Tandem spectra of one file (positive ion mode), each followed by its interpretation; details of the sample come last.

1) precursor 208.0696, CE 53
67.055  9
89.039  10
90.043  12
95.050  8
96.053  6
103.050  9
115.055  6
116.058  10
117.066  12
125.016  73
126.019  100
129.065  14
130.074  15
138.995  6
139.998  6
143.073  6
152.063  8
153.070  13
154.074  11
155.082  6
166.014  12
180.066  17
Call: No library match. No confident formula. The spectrum may be mixed. Retention time: 136 s.

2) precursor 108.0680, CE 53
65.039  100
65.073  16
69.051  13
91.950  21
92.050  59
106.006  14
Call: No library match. No confident formula. Retention time: 150 s.

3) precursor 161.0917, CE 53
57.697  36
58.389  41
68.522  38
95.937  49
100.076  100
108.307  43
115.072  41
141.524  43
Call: The ion is C6H13N2O3+. Some main peaks are unassigned, so the spectrum may be mixed. Retention time: 157 s.

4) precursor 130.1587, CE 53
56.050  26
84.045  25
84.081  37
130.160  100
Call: Tentative composition C8H20N+. The spectrum may be mixed. Retention time: 157 s.

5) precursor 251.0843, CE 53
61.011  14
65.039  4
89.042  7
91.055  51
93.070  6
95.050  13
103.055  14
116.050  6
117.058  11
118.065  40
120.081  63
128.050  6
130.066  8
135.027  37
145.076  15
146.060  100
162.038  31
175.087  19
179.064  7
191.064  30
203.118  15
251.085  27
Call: Tentative composition C12H15N2O2S+. The spectrum may be mixed. Retention time: 166 s.
Peak formulas, by exact mass: 61.011 C2H5S+ | 65.039 C5H5+ | 89.042 C4H9S+ | 91.055 C7H7+ | 93.070 C7H9+ | 95.050 C6H7O+ | 103.055 C8H7+ | 116.050 C8H6N+ | 117.058 C8H7N+• | 118.065 C8H8N+ | 120.081 C8H10N+ | 128.050 C9H6N+ | 130.066 C9H8N+ | 135.027 C8H7S+ | 145.076 C9H9N2+ | 146.060 C9H8NO+ | 162.038 C9H8NS+ (C3H7NO2 lost) | 175.087 C10H11N2O+ (C2H4OS lost) | 179.064 C9H11N2S+ (C3H4O2 lost) | 191.064 C10H11N2S+ (C2H4O2 lost) | 203.118 C12H15N2O+ (OS lost) | 251.085 C12H15N2O2S+ precursor

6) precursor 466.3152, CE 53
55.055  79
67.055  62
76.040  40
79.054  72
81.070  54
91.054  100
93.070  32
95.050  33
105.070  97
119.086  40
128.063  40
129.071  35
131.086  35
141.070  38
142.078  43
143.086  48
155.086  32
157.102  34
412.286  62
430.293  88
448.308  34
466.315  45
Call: Likely glycocholic acid, CC(CCC(=O)NCC(=O)O)C1CCC2C3C(O)CC4CC(O)CCC4(C)C3CC(O)C12C or a close isomer (C26H43NO6, [M+H]+). Likely class: Steroids and steroid derivatives. Retention time: 175 s.
Peak formulas, by exact mass: 55.055 C4H7+ | 67.055 C5H7+ | 76.040 C2H6NO2+ | 79.054 C6H7+ | 81.070 C6H9+ | 91.054 C7H7+ | 93.070 C7H9+ | 95.050 C6H7O+ | 105.070 C8H9+ | 119.086 C9H11+ | 128.063 C10H8+• | 129.071 C10H9+ | 131.086 C10H11+ | 141.070 C11H9+ | 142.078 C11H10+• | 143.086 C11H11+ | 155.086 C12H11+ | 157.102 C12H13+ | 412.286 C26H38NO3+ (3 H2O lost) | 448.308 C26H42NO5+ (H2O lost) | 466.315 C26H44NO6+ precursor
Chance of each structure for C26H43NO6 [M+H]+: CC(CCC(=O)O)C1CCC2C3C(O)CC4CC(NCC(=O)O)CCC4(C)C3CC(O)C12C (0.30) | glycocholic acid, CC(CCC(=O)NCC(=O)O)C1CCC2C3C(O)CC4CC(O)CCC4(C)C3CC(O)C12C (0.07) | none of these (0.63)

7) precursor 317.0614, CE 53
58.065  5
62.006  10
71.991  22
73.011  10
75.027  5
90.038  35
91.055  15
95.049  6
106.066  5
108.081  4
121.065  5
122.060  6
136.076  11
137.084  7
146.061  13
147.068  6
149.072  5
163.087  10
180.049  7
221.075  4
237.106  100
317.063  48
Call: Likely formula C12H16N2O4S2 ([M+H]+, ion C12H17N2O4S2+). Retention time: 179 s.
Peak formulas, by exact mass: 58.065 C3H8N+ | 62.006 CH4NS+ | 71.991 C2H2NS+ | 73.011 C3H5S+ | 75.027 C3H7S+ | 90.038 C3H8NS+ | 91.055 C7H7+ | 95.049 C6H7O+ | 106.066 C7H8N+ | 108.081 C7H10N+ | 121.065 C8H9O+ | 122.060 C7H8NO+ | 136.076 C8H10NO+ | 146.061 C9H8NO+ | 149.072 C8H9N2O+ | 163.087 C9H11N2O+ | 180.049 C9H10NOS+ | 221.075 C11H13N2OS+ (CH4O3S lost) | 237.106 C12H17N2OS+ (SO3 lost) | 317.063 C12H17N2O4S2+ precursor
Chance of each structure for C12H16N2O4S2 [M+H]+: Cc1ccc(OS(=O)(=O)O)c(C)c1NC1=NCCCS1 (in silico) (0.08) | Cc1cc(OS(=O)(=O)O)cc(C)c1NC1=NCCCS1 (in silico) (0.07) | none of these (0.85)

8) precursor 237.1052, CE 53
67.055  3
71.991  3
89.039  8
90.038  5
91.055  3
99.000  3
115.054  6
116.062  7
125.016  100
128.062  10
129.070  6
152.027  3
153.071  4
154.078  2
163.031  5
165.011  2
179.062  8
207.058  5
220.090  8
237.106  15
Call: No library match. No confident formula. Retention time: 183 s.

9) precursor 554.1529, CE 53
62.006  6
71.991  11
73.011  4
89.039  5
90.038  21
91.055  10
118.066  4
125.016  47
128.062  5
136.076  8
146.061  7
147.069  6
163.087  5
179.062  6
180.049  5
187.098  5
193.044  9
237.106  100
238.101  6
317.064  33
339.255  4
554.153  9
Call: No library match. No confident formula. Retention time: 186 s.

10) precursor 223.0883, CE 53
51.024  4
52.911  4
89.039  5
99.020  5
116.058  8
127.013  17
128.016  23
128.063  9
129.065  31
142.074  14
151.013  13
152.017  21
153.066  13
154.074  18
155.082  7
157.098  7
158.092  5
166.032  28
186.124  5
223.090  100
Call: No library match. No confident formula. Retention time: 189 s.

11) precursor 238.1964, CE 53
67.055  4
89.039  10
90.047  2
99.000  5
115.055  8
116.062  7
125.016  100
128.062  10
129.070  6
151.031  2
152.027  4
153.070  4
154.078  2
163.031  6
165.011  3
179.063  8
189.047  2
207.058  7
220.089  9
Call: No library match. No confident formula. The spectrum may be mixed. Retention time: 199 s.

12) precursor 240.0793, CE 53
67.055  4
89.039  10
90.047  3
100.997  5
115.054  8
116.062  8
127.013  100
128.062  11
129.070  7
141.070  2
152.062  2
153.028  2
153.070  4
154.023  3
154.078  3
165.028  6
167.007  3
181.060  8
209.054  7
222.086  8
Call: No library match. No confident formula. The spectrum may be mixed. Retention time: 201 s.

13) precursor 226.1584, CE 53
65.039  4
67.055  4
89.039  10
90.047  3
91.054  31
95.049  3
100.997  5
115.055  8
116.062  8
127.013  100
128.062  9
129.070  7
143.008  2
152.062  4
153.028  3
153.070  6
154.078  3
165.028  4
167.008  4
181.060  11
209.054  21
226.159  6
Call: Tentative composition C16H20N+. This spectrum alone may not be enough to confirm it. Some main peaks are unassigned, so the spectrum may be mixed. The spectrum may be mixed. Retention time: 211 s.

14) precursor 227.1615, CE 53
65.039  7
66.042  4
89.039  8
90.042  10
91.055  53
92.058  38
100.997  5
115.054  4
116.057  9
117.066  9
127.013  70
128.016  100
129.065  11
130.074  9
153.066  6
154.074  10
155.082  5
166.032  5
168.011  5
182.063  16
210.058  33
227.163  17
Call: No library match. No confident formula. The spectrum may be mixed. Retention time: 214 s.

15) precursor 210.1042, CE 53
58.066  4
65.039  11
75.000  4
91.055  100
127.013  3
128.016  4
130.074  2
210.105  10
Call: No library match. Tentative formulas, best first: C12H17ClN+, score 0.62. The first would be C12H16ClN as [M+H]+. Under C12H17ClN+: fragments: 91.055 C7H7+, 75.000 C3H4Cl+, 65.039 C5H5+, 58.066 C3H8N+. Retention time: 227 s.

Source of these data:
Organism or sample type: Rattus norvegicus
MS platform: Thermo Q Exactive Orbitrap
Study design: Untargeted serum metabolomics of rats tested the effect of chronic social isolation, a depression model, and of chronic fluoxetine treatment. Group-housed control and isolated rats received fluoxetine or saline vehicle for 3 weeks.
Treatment: vehicle (saline)
Time: 3 weeks treatment
Material: serum
Health: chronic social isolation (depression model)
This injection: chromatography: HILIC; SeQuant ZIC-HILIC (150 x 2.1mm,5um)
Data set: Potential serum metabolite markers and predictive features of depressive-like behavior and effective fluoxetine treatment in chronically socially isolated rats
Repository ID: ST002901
